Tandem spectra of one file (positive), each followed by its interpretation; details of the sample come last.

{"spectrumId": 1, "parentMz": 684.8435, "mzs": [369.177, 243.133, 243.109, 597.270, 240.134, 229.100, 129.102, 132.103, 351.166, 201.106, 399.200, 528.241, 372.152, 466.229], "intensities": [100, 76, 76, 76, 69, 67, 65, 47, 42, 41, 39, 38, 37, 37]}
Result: Fragments with one fitting formula: 132.103 C6H14NO2+. Observed at 241 s.

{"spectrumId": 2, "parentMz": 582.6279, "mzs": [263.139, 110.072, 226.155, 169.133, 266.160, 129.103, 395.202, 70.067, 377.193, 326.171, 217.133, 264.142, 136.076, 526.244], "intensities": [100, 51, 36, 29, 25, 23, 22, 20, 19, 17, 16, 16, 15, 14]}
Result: No confident match or formula. Observed at 243 s.

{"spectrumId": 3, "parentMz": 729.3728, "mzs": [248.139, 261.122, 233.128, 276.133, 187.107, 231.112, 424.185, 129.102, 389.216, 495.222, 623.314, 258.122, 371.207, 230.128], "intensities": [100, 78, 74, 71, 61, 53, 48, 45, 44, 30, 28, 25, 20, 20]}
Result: Unknown. Observed at 246 s.

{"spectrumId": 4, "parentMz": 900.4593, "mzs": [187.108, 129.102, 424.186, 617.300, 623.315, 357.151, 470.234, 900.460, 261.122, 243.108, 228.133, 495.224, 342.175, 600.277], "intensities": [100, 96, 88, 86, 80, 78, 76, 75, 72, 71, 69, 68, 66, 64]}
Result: Not annotated. Observed at 250 s.

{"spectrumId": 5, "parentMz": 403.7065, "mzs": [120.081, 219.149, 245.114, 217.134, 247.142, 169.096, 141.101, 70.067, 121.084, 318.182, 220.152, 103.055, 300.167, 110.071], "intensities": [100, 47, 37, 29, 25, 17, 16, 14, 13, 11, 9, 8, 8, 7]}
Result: Fragments with one fitting formula: 120.081 C8H10N+, 110.071 C5H8N3+, 103.055 C8H7+. Observed at 250 s.

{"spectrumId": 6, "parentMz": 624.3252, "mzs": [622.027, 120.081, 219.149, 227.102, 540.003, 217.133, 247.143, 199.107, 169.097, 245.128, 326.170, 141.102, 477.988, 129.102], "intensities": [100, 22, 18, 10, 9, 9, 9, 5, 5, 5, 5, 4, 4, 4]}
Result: Best ion formula, uncertain: C28H50NO14+. The call may need more than this one scan. Much of the strong signal is not assigned to this ion. Observed at 253 s.

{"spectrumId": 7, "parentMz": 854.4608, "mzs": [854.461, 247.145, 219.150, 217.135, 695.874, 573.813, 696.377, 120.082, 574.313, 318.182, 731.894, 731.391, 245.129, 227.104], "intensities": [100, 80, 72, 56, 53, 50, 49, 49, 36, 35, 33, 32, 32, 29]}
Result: Fragments with one fitting formula: 120.082 C8H10N+. Observed at 255 s.

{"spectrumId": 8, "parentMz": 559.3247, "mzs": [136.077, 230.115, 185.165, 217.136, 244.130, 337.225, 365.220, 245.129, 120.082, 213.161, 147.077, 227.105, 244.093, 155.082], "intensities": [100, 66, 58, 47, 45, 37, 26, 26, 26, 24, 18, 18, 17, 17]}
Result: Fragments with one fitting formula: 136.077 C8H10NO+. Observed at 257 s.

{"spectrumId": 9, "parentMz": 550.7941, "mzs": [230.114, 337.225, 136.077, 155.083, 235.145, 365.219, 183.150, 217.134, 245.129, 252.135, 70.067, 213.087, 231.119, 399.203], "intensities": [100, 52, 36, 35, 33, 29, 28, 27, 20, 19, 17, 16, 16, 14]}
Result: Fragments with one fitting formula: 136.077 C8H10NO+. Observed at 259 s.

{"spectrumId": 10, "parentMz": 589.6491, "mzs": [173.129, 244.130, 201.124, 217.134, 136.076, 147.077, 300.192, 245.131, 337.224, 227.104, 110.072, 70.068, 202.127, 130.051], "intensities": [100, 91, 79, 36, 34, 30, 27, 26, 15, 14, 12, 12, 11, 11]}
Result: Fragments with one fitting formula: 147.077 C5H11N2O3+, 130.051 C5H8NO3+. Observed at 260 s.

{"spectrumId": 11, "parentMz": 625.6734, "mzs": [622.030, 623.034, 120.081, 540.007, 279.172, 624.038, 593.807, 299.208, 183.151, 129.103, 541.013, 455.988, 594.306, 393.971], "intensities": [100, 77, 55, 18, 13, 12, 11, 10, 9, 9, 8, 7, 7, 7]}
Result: Fragments with one fitting formula: 120.081 C8H10N+. Observed at 261 s.

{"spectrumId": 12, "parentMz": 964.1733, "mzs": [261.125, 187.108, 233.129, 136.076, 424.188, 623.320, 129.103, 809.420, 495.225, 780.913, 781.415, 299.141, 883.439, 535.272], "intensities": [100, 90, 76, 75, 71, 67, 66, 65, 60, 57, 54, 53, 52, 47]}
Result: Unknown. Observed at 261 s.

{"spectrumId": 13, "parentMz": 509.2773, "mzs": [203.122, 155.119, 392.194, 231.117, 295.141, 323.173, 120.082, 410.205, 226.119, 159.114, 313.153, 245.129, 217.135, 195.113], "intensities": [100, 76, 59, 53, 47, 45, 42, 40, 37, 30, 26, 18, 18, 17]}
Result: Fragments with one fitting formula: 155.119 C8H15N2O+, 120.082 C8H10N+. Observed at 263 s.

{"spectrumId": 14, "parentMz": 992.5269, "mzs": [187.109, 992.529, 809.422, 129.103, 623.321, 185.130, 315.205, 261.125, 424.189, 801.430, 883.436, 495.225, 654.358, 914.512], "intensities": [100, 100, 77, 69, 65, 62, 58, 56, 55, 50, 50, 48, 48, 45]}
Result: No confident match or formula. Observed at 265 s.

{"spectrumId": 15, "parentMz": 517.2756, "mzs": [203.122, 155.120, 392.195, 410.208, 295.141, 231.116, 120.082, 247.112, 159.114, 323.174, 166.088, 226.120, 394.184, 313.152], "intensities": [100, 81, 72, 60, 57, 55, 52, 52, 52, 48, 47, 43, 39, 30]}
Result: Fragments with one fitting formula: 120.082 C8H10N+. Observed at 266 s.

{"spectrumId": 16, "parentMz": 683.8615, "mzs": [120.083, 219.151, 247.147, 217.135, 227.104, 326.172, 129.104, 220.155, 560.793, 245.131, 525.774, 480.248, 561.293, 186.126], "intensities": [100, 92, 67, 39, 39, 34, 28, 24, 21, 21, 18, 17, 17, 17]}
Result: Unknown. Observed at 270 s.

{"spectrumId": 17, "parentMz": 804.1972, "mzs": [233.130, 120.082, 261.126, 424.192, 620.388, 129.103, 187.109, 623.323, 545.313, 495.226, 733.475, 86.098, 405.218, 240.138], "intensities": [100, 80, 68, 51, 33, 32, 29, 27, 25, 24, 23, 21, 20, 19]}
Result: No annotation. Observed at 270 s.

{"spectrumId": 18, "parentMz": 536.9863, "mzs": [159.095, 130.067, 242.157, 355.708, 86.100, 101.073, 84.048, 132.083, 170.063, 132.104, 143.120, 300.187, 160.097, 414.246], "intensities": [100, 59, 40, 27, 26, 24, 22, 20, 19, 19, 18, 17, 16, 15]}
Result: Not annotated. Observed at 278 s.

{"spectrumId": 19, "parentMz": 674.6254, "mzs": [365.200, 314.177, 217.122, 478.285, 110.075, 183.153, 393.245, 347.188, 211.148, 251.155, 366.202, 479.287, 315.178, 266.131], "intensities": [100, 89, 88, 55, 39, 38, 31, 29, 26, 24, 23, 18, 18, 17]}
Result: Tentative formulas, best first: C40H84NO6+ (score 0.10, explains 53%). Observed at 280 s.

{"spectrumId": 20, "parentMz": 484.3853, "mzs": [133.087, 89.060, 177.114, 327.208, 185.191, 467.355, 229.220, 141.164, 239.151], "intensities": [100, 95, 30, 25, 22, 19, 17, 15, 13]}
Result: Tentatively CCCCCCCCCCOCCOCCOCCOCCOCCOCCOCCO or a related isomer (C24H50O8, [M+NH4]+). Observed at 424 s.
Possible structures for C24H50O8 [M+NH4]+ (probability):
  CCCCCCCCCCOCCOCCOCCOCCOCCOCCOCCO: 0.63
  not listed: 0.37

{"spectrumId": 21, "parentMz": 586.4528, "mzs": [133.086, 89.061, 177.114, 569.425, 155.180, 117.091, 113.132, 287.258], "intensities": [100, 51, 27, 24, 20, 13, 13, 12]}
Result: Tentatively CCCCCCCCCCCOCCOCCOCCOCCOCCOCCOCCOCCOCCO or a related isomer (C29H60O10, [M+NH4]+). Likely class: Organooxygen compounds. Observed at 445 s.
Possible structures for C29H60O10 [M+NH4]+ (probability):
  CCCCCCCCCCCOCCOCCOCCOCCOCCOCCOCCOCCOCCO: 0.67
  not listed: 0.33

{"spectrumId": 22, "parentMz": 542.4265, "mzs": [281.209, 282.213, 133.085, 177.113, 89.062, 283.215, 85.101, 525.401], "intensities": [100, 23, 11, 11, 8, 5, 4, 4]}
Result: Best ion formula, uncertain: C27H60NO9+. The call may need more than this one scan. Observed at 446 s.

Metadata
Source given for the study: food metagenome
Instrument: maXis
Study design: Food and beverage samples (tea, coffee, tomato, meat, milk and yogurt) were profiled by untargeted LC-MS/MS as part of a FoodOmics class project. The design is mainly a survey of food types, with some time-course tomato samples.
Run details: extract: ethanol; method: C18 reversed-phase UHPLC, maXis Impact, positive mode; material: yogurt
Project: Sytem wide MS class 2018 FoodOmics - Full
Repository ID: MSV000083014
